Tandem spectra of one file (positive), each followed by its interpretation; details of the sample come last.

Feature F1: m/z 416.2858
59.049 19 C3H7O+
69.070 5 C5H9+
70.065 5
73.028 12 C3H5O2+
74.096 21
85.029 9 C4H5O2+
86.097 10
87.044 65 C4H7O2+
89.060 100 C4H9O2+
95.049 6 C6H7O+
99.044 12 C5H7O2+
99.081 12 C6H11O+
101.060 4
103.039 16 C4H7O3+
103.076 12 C5H11O2+
107.086 4
109.065 4 C7H9O+
113.060 6 C6H9O2+
116.071 6
117.055 6 C5H9O3+
121.101 4
123.081 5 C8H11O+
130.159 34
131.070 18 C6H11O3+
133.086 50 C6H13O3+
141.102 6
163.097 4 C7H15O4+
175.096 11 C8H15O4+
177.112 17 C8H17O4+
224.059 5
241.119 5
256.155 15
283.176 10 C12H27O7+
339.201 4 C15H31O8+
351.201 7
399.261 18 C18H39O9+
Ion formula probably C18H42NO9+. Class: Organooxygen compounds. Observed at 3.6 min.

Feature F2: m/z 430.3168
74.096 100
81.070 9 C6H9+
85.065 10 C5H9O+
93.070 13 C7H9+
95.086 16 C7H11+
97.065 24 C6H9O+
99.044 15 C5H7O2+
101.060 8 C5H9O2+
105.034 34 C7H5O+
107.086 17 C8H11+
109.065 23 C7H9O+
109.101 20 C8H13+
111.044 12 C6H7O2+
111.081 12 C7H11O+
113.060 14 C6H9O2+
119.086 8 C9H11+
121.101 15 C9H13+
123.081 27 C8H11O+
125.096 21 C8H13O+
127.075 8 C7H11O2+
127.112 25 C8H15O+
130.159 75
133.101 10 C10H13+
137.096 32 C9H13O+
139.075 11 C8H11O2+
153.091 15 C9H13O2+
155.107 34 C9H15O2+
159.044 20 C10H7O2+
165.091 11 C10H13O2+
167.106 11 C10H15O2+
169.086 26 C9H13O3+
211.132 8 C12H19O3+
223.169 23 C14H23O2+
359.258 29 C23H35O3+
377.269 25 C23H37O4+
395.208 9
Ion formula probably C23H44NO6+. Observed at 5.2 min.

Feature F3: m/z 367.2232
69.070 5 C5H9+
81.070 3
83.049 4
93.070 4 C7H9+
95.049 6 C6H7O+
95.086 4
97.065 6 C6H9O+
99.044 6 C5H7O2+
101.060 4
107.086 5 C8H11+
109.065 8 C7H9O+
109.101 4
113.060 4 C6H9O2+
119.086 3
120.081 5 C8H10N+
121.065 4
121.101 4 C9H13+
123.081 7 C8H11O+
125.060 3
125.096 4
127.075 3
128.143 100 C8H18N+
135.080 4
136.076 8 C8H10NO+
137.096 3
139.075 4 C8H11O2+
150.091 29 C9H12NO+
153.091 3
161.096 3
162.091 3
163.112 3
165.091 3
167.107 5 C10H15O2+
194.081 12 C10H12NO3+
309.168 6
349.201 6
C19H31N2O5+; most likely C19H30N2O5 as [M+H]+. No structure assigned. Observed at 4.1 min.
Chance of each structure for C19H30N2O5 [M+H]+: 0.12 CCCCCCCC(N)C(O)C(=O)NC(Cc1ccc(O)cc1)C(=O)O (in silico); 0.88 something else

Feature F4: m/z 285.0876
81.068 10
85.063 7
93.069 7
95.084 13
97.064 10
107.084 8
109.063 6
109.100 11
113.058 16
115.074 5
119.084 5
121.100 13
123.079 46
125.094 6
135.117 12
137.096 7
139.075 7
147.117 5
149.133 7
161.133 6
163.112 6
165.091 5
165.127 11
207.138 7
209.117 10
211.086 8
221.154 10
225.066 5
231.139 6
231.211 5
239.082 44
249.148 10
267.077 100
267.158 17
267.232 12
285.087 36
Mass differences fit H2O to 267.077, CH2O2 to 239.082. Small ions: 161.133 C12H17+, 149.133 C11H17+, 147.117 C11H15+, 135.117 C10H15+. No confident formula. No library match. Observed at 4.6 min.

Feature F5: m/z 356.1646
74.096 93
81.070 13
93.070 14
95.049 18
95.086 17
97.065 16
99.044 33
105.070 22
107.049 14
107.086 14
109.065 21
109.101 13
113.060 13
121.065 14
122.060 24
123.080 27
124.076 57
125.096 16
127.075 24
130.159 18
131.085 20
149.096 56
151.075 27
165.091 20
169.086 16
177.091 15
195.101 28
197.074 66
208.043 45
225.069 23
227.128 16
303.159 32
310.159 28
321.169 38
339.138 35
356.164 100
Mass differences fit NH3 to 339.138, CH2O2 to 310.159. Tentative formulas, best first: C16H26N3O4S+, score 0.87. Top candidate: [M+H]+ of C16H25N3O4S. If C16H26N3O4S+: fragments: 339.138 C16H23N2O4S+, 310.159 C15H24N3O2S+, 227.128 C12H19O4+, 225.069 C10H13N2O2S+, 208.043 C10H10NO2S+, 197.074 C9H13N2OS+, 195.101 C11H15O3+, 177.091 C11H13O2+, 169.086 C9H13O3+, 165.091 C10H13O2+, 151.075 C9H11O2+, 149.096 C10H13O+, 131.085 C10H11+, 130.159 C8H20N+, 127.075 C7H11O2+, 125.096 C8H13O+, 124.076 C7H10NO+, 123.080 C8H11O+, 122.060 C7H8NO+, 121.065 C8H9O+, 113.060 C6H9O2+, 109.101 C8H13+, 109.065 C7H9O+, 107.086 C8H11+, 107.049 C7H7O+, 105.070 C8H9+, 99.044 C5H7O2+, 97.065 C6H9O+, 95.086 C7H11+, 95.049 C6H7O+, 93.070 C7H9+, 81.070 C6H9+, 74.096 C4H12N+. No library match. Observed at 4.6 min.

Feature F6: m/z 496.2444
68.050 11 C4H6N+
70.065 5 C4H8N+
74.097 2
80.094 1
84.081 1
85.029 2
86.097 2
88.039 2
97.065 2
99.044 2
101.060 2
105.070 2
109.064 3
116.071 2
120.081 16 C8H10N+
126.092 25 C7H12NO+
127.879 1
128.143 2
150.091 31 C9H12NO+
165.055 12 C9H9O3+
180.069 5
187.123 5 C12H15N2+
189.092 2
196.097 100 C10H14NO3+
207.102 2
215.118 56 C13H15N2O+
243.113 15 C14H15N2O2+
248.969 2
255.150 2
273.160 11 C16H21N2O2+
301.155 6 C17H21N2O3+
339.927 2
420.192 10 C24H26N3O4+
438.199 7
478.235 2
Ion formula probably C27H34N3O6+. Observed at 3.6 min.

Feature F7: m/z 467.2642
69.070 20 C5H9+
74.096 39
81.070 37 C6H9+
85.065 100 C5H9O+
93.070 33 C7H9+
95.086 46 C7H11+
97.065 50 C6H9O+
99.044 20 C5H7O2+
99.081 21 C6H11O+
101.060 20 C5H9O2+
105.070 26 C8H9+
107.086 45 C8H11+
109.065 27 C7H9O+
109.101 36 C8H13+
111.081 60 C7H11O+
119.086 31 C9H11+
121.101 26 C9H13+
123.080 46 C8H11O+
125.096 77 C8H13O+
130.159 28
133.101 41 C10H13+
135.117 25 C10H15+
137.060 25 C8H9O2+
147.117 36 C11H15+
159.116 25 C12H15+
161.133 43 C12H17+
169.122 41 C10H17O2+
175.148 73 C13H19+
227.180 22 C17H23+
233.081 22 C13H13O4+
239.092 28 C12H15O5+
369.242 31 C24H33O3+
387.253 31 C24H35O4+
405.263 21 C24H37O5+
431.243 26 C25H35O6+
449.254 33 C25H37O7+
[M+H]+ of C25H38O8; a weak lead is Androsterone glucuronide, CC12CCC3C(CCC4CC(OC5OC(C(=O)O)C(O)C(O)C5O)CCC43C)C1CCC2=O or something close to it. Observed at 5.2 min.
Chance of each structure for C25H38O8 [M+H]+: 0.57 Androsterone glucuronide, CC12CCC3C(CCC4CC(OC5OC(C(=O)O)C(O)C(O)C5O)CCC43C)C1CCC2=O; 0.03 5alpha-dihydrotestosterone 17-O-(beta-glucuronate), CC12CCC(=O)CC1CCC1C2CCC2(C)C(OC3OC(C(=O)O)C(O)C(O)C3O)CCC12; 0.40 something else

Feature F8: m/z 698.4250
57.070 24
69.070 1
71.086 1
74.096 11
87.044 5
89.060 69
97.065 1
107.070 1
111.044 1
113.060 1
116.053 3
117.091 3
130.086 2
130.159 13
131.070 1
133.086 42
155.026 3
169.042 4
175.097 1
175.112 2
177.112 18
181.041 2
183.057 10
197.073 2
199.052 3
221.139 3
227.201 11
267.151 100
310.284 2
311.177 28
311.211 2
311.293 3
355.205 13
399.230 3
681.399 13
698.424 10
Mass differences fit NH3 to 681.399. Tentative formulas, best first: C33H65NO12P+, score 0.78. If C33H65NO12P+: assigned ions: 681.399 C33H62O12P+, 311.177 C17H28O3P+, 227.201 C14H27O2+, 177.112 C8H17O4+, 133.086 C6H13O3+, 130.159 C8H20N+, 89.060 C4H9O2+, 87.044 C4H7O2+, 74.096 C4H12N+, 57.070 C4H9+. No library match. Observed at 8.5 min.

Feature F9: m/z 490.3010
59.049 32 C3H7O+
74.096 11
84.045 24
87.044 13 C4H7O2+
89.060 47 C4H9O2+
93.070 8 C7H9+
95.086 9 C7H11+
96.045 47
97.065 7 C6H9O+
103.039 10 C4H7O3+
103.076 30 C5H11O2+
107.086 9 C8H11+
121.101 9 C9H13+
125.096 8 C8H13O+
126.055 100
130.159 13
133.086 34 C6H13O3+
133.101 9 C10H13+
144.066 7
147.102 11 C7H15O3+
147.117 7 C11H15+
161.132 13 C12H17+
177.112 9 C8H17O4+
215.180 13 C16H23+
251.201 13 C16H27O2+
275.202 12
310.238 12 C18H32NO3+
358.238 16 C22H32NO3+
370.237 9 C23H32NO3+
376.248 37 C22H34NO4+
388.248 33 C23H34NO4+
406.258 21 C23H36NO5+
418.258 12 C24H36NO5+
436.269 8 C24H38NO6+
454.280 25 C24H40NO7+
472.290 64 C24H42NO8+
Ion formula probably C24H44NO9+. This spectrum alone may not be enough to confirm it. Observed at 3.7 min.

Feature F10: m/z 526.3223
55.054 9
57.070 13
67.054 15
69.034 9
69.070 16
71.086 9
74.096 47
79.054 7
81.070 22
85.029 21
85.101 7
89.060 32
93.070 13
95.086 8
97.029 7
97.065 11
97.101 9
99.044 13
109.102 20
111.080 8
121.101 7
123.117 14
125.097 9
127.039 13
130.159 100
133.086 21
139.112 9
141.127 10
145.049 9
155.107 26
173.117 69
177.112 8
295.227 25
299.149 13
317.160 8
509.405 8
Tentative formulas, best first: C24H48NO11+, score 0.73; C28H48NO6S+, score 0.14. If C24H48NO11+: main product ions: 177.112 C8H17O4+, 173.117 C9H17O3+, 155.107 C9H15O2+, 145.049 C6H9O4+, 141.127 C9H17O+, 139.112 C9H15O+, 133.086 C6H13O3+, 127.039 C6H7O3+, 125.097 C8H13O+, 123.117 C9H15+, 121.101 C9H13+, 111.080 C7H11O+, 109.102 C8H13+, 99.044 C5H7O2+, 97.101 C7H13+, 97.065 C6H9O+, 97.029 C5H5O2+, 95.086 C7H11+, 93.070 C7H9+, 89.060 C4H9O2+, 85.101 C6H13+, 85.029 C4H5O2+, 81.070 C6H9+, 79.054 C6H7+, 71.086 C5H11+, 69.070 C5H9+, 69.034 C4H5O+, 67.054 C5H7+, 57.070 C4H9+, 55.054 C4H7+. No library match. Observed at 6.1 min.

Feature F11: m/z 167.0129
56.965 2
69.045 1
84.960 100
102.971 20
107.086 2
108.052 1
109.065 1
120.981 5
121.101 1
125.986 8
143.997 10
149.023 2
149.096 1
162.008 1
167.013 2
Reads as calcium adduct ion (CaC5H7N2O2+). Observed at 7.7 min.

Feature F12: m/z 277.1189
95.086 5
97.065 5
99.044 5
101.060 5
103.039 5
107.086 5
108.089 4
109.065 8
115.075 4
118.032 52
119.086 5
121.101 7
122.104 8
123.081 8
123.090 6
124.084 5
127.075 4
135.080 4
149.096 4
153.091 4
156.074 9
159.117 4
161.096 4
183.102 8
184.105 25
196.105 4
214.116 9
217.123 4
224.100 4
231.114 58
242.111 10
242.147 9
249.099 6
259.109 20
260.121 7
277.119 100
C14H17N2O4+; most likely C14H16N2O4 as [M+H]+. No structure assigned. Observed at 3.3 min.

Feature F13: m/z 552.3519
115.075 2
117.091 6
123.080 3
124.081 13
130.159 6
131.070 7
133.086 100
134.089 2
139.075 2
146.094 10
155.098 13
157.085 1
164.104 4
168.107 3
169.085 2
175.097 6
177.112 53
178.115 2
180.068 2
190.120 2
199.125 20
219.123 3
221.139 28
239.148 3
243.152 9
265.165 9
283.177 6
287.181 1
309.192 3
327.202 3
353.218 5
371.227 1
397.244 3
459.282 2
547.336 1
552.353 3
Small ions: 131.070 C6H11O3+, 130.159 C8H20N+, 117.091 C6H13O2+. No confident formula. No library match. Observed at 4.5 min.

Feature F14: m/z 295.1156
69.070 6 C5H9+
71.049 7 C4H7O+
81.070 8 C6H9+
83.049 6 C5H7O+
85.065 8 C5H9O+
93.070 12 C7H9+
95.049 9 C6H7O+
95.086 8 C7H11+
97.065 10 C6H9O+
99.044 9 C5H7O2+
107.086 11 C8H11+
109.065 13 C7H9O+
109.101 8 C8H13+
111.044 8 C6H7O2+
111.081 8 C7H11O+
119.086 7 C9H11+
121.101 7 C9H13+
123.081 9 C8H11O+
125.060 9 C7H9O2+
125.096 9 C8H13O+
127.075 8 C7H11O2+
133.101 7 C10H13+
137.096 6 C9H13O+
138.091 6
139.075 6 C8H11O2+
139.087 22
145.085 7 C7H13O3+
145.102 6 C11H13+
173.133 8
189.090 6
207.100 10 C10H16NaO3+
213.021 7
249.131 10
259.138 7
277.150 9
295.116 100 precursor
Ion formula probably C13H20NaO6+. Observed at 3.5 min.

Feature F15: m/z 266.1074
101.060 2
121.101 1
123.080 3
134.046 2
165.023 1
182.049 100 C6H8N5S+ from *Nc1nc(SC)nc2nc[nH]c12
194.049 2
205.054 1
231.070 6 C11H11N4S+
248.096 17 C11H14N5S+
266.107 88 precursor
[M+H]+ of C11H15N5OS, probably CSc1nc(NCC=C(C)CO)c2[nH]cnc2n1. Class: Imidazopyrimidines. Observed at 3.7 min.
Chance of each structure for C11H15N5OS [M+H]+: 0.80 CSc1nc(NCC=C(C)CO)c2[nH]cnc2n1; 0.20 something else

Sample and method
Study organism: Cyanobacteria
Mass spectrometer: Q Exactive
Preparation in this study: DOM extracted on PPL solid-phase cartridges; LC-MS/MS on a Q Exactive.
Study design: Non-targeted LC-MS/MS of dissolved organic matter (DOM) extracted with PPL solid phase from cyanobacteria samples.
Material: dissolved organic matter PPL extract
Extract: PPL solid phase extraction
Dataset: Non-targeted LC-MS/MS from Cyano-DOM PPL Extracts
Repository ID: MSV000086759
